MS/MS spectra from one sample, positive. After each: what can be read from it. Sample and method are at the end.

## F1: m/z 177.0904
77.038 7 = C6H5+ (loss of C5H8O2), 91.053 12, 93.068 12, 103.052 10, 121.064 100 = C8H9O+ (loss of C3H4O), 135.076 6, 143.083 7, 145.063 5, 149.059 16 = C9H9O2+ (loss of C2H4), 149.094 10
What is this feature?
C11H13O2+; most likely C11H12O2 as [M+H]+. No structure assigned. Estimated probability 0.90.
Ranked candidates for C11H12O2 [M+H]+: 3-(4-methoxyphenyl)-2-methylprop-2-enal, COc1ccc(C=C(C)C=O)cc1, p=0.21 | 7-Methoxy-3,4-dihydro-1(2H)-naphthalenone, COc1ccc2c(c1)C(=O)CCC2, p=0.10 | not listed, p=0.69

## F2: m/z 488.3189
70.065 4 = C4H8N+, 86.097 6 = C5H12N+, 102.056 8 = C4H8NO2+, 121.082 3, 173.127 4, 175.116 20, 271.176 21 = C12H23N4O3+, 301.023 5, 432.398 4, 488.316 100 = C21H42N7O6+ precursor
Which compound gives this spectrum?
Tentative composition C21H42N7O6+. Estimated probability 0.59.

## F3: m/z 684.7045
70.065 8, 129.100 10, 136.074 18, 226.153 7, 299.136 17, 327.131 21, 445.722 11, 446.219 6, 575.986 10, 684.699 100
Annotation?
Low-mass fragments fit 70.065 C4H8N+. Commonly read as 70.065 (proline immonium), though other structures fit. Formula: undetermined. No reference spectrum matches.

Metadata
Organism or sample type: Homo sapiens
Mass spectrometer: 6545 Q-TOF LC/MS
Data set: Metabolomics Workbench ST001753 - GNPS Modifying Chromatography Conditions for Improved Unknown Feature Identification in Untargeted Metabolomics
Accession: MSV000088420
